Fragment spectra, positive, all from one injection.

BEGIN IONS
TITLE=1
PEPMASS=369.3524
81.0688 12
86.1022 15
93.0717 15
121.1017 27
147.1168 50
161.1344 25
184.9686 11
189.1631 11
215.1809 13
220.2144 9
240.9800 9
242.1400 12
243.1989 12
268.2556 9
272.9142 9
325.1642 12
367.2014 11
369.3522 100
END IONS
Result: Ion formula probably C27H45+. RT 638 s.

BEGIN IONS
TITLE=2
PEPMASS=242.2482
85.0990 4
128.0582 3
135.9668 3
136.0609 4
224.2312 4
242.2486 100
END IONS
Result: Ion formula probably C15H32NO+. RT 639 s.

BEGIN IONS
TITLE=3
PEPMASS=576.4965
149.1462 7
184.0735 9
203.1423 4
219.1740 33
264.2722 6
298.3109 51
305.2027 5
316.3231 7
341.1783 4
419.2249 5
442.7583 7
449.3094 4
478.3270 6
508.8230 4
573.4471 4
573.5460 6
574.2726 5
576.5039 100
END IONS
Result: Formula candidates: C36H66NO4+ 0.12. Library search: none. RT 646 s.

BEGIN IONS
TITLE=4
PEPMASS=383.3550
109.1002 100 C8H13+
127.0968 8
127.1130 26 C8H15O+
129.0569 9
133.0961 8
135.1153 7
156.0907 7
173.9937 9
226.9004 7
262.1151 8
323.2684 7
338.2868 9
338.3483 32
339.3421 9
340.3163 8
358.1780 7
365.3500 10
381.3026 15
END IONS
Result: Ion formula probably C24H47O3+. A better scan would help confirm this. Confidence 0.77. RT 660 s.

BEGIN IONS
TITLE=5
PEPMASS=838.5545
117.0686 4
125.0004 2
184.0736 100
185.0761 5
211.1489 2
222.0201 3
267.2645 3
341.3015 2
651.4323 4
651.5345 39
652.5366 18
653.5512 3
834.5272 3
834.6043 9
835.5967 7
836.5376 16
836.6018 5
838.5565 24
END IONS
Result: Tentatively the lipid PS 40:6 (C46H78NO10P, [M+H]+). What was isolated is the M+2 isotope of that ion. Confidence 0.66. RT 663 s.

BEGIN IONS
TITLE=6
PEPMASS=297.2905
256.2636 100 C16H34NO+ (C2H3N lost)
257.2667 19
END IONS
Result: Ion formula probably C18H37N2O+. A better scan would help confirm this. Confidence 0.69. RT 667 s.

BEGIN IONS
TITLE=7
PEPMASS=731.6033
124.9975 3
184.0736 100 C5H15NO4P+
185.0765 10
729.5902 3
731.6077 13 precursor
END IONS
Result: Composition C41H84N2O6P+; not identified further. A better scan would help confirm this. Confidence 0.96. RT 672 s.

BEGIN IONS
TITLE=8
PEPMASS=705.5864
125.0004 3
184.0734 100 C5H15NO4P+
185.0770 5
703.4552 3
703.5745 14
705.5908 18 precursor
END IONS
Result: Composition C39H82N2O6P+; not identified further. Confidence 1.00. RT 691 s.

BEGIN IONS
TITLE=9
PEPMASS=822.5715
125.0013 3
184.0739 100 C5H15NO4P+
185.0754 3
679.5740 2
804.5499 16 C46H79NO8P+ (H2O lost)
805.5627 7
806.5551 2
818.6183 2
819.5976 5
822.5648 12 precursor
END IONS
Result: Probably PC 38:6;O, C46H80NO9P, as [M+H]+. Confidence 0.87. RT 692 s.

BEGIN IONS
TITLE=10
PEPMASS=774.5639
124.9981 3
184.0741 100 C5H15NO4P+
185.0784 8
186.0760 2
756.5596 11 C42H79NO8P+ (H2O lost)
757.5598 7
770.6002 4
771.6050 2
772.5843 11
774.5674 10 precursor
END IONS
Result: Tentatively the lipid PC 34:2;O (C42H80NO9P, [M+H]+). Confidence 0.76. RT 707 s.

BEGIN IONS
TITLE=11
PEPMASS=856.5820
86.0980 5
146.9825 26 C2H5NaO4P+
184.0735 22
313.2763 5 C19H37O3+
599.5021 23
600.5109 5
651.5350 8
652.5432 5
671.4964 8
672.5036 6
673.5177 35
674.5214 9
675.5193 4
795.4922 5
797.5052 19 C45H75NaO8P+ (C3H9N lost)
798.5142 11 C45H76NaO8P+•
854.5740 23
856.5819 100 precursor
END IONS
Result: Likely formula C48H84NO8P ([M+Na]+, ion C48H84NNaO8P+). A better scan would help confirm this. Confidence 0.85. RT 726 s.

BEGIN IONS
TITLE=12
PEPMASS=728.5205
87.0420 7
146.9796 12
184.0741 100
185.0775 6
339.2885 4
390.2840 5
545.4583 5
586.5299 5
587.5458 5
669.4509 15 C35H67NaO8P+ (C3H9N lost)
685.4354 26
686.4510 10
725.0012 13
725.4928 16
726.0076 6
726.4918 6
726.5370 7
728.5256 34 precursor
END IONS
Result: Ion formula probably C38H76NNaO8P+. Confidence 0.78. RT 731 s.

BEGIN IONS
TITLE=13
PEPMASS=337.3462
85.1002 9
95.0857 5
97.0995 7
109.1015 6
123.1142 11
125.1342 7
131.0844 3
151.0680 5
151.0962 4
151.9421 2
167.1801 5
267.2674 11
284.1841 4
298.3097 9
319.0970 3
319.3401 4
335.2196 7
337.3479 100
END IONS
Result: Ion formula probably C23H45O+. RT 733 s.

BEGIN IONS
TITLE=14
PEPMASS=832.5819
87.0438 3
124.9995 4
146.9841 13 C4H4O4P+
184.0746 100
185.0786 5
207.9998 3
341.3049 3
627.5420 4 C36H77NaO4P+
647.5027 5
649.5141 15
650.5257 5
651.5347 9
771.4916 4
773.5124 15 C43H75NaO8P+ (C3H9N lost)
774.5148 10
828.5535 3
830.5690 15
832.5823 67 precursor
END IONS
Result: Ion formula probably C46H84NNaO8P+. Confidence 0.61. RT 771 s.

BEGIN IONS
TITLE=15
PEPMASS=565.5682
117.0909 8 C6H13O2+
252.2689 7 C17H34N+
264.2725 37
265.2667 11
281.3013 24
282.2790 100 C18H36NO+
283.2868 21
299.3070 19 C18H39N2O+
309.3239 10
310.3127 71 C20H40NO+
311.3129 12
327.3390 26 C20H43N2O+
328.3486 8
548.5480 32
562.3288 7
562.4141 7
563.3510 7
565.5687 95 precursor
END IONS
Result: [M+H]+ of C36H72N2O2; a weak lead is N-[2-(hexadecanoylamino)ethyl]octadecanamide, CCCCCCCCCCCCCCCCCC(=O)NCCNC(=O)CCCCCCCCCCCCCCC or something close to it. Confidence 0.52. RT 780 s.
Structure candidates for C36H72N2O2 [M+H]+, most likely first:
- N-[2-(hexadecanoylamino)ethyl]octadecanamide, CCCCCCCCCCCCCCCCCC(=O)NCCNC(=O)CCCCCCCCCCCCCCC, p=0.40
- other, p=0.60

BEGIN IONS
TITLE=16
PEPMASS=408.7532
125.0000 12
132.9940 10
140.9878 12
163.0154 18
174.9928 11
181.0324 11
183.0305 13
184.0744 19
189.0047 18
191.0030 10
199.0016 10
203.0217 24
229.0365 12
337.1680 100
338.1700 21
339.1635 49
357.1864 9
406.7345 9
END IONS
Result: Formula: undetermined. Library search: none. RT 790 s.

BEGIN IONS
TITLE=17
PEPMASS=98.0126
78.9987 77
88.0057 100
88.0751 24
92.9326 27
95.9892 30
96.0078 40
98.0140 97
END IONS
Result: Formula: undetermined. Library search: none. RT 797 s.

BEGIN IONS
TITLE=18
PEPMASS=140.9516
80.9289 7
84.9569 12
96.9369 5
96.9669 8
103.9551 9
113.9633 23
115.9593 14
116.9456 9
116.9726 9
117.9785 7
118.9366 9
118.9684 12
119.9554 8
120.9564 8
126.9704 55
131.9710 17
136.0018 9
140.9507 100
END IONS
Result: Reads as inorganic or metal-containing ion. A better scan would help confirm this. Confidence 0.74. RT 803 s.

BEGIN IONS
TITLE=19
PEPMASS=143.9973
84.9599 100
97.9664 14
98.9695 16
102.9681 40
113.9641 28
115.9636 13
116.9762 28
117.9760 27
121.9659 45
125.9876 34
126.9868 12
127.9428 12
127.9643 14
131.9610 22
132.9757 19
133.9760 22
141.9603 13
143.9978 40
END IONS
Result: Reads as inorganic or metal-containing ion. A better scan would help confirm this. Confidence 0.78. RT 810 s.

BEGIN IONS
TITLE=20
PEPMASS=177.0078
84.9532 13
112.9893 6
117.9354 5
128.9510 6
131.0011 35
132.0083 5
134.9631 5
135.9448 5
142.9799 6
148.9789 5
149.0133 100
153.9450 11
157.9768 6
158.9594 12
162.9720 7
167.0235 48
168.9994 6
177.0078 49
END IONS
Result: Reads as metal adduct ion. Confidence 0.97. RT 813 s.

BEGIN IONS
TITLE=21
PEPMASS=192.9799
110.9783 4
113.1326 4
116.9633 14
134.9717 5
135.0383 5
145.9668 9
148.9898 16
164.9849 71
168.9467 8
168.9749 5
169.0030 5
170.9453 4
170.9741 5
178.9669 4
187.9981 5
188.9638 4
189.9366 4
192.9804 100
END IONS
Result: Reads as inorganic or metal-containing ion. A better scan would help confirm this. Confidence 0.78. RT 818 s.

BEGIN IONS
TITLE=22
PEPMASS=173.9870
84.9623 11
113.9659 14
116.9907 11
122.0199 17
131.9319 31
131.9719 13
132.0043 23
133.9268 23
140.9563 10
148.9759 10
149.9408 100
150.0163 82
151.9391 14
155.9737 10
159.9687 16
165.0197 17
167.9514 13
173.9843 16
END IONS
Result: Mass differences fit C2H4O2 to 113.9659. Formula: undetermined. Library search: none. RT 826 s.

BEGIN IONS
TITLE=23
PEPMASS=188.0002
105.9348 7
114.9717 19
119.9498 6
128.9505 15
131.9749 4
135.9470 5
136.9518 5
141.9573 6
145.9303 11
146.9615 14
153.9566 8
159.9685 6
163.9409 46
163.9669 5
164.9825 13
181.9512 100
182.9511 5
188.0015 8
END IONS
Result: Reads as inorganic or metal-containing ion. Confidence 0.80. RT 828 s.

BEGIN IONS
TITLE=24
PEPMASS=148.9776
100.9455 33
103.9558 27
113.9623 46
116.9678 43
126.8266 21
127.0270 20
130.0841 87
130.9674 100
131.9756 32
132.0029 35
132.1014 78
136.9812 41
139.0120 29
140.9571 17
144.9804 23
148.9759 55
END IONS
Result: Mass differences fit H2O to 130.9674, CH3NO to 103.9558. Formula: undetermined. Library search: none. RT 833 s.

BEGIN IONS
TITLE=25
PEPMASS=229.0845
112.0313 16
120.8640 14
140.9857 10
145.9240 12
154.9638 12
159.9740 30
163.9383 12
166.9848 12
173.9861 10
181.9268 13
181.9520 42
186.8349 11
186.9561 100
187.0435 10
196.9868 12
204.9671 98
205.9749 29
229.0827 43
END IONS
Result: Ion formula probably C14H13O3+. The call may need more than this one scan. Much of the strong signal is not assigned to this ion. RT 871 s.

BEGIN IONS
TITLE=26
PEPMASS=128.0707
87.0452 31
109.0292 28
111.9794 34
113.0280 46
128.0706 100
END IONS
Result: Ion formula probably C6H10NO2+. RT 874 s.

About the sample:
Source: Mus musculus
Mass spectrometer: Bruker impact HD (Q-TOF)
Preparation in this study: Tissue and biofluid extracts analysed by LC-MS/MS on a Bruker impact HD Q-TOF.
Material: fetal liver
Treatment: saline (vehicle control)
Time: embryonic day 17.5
Data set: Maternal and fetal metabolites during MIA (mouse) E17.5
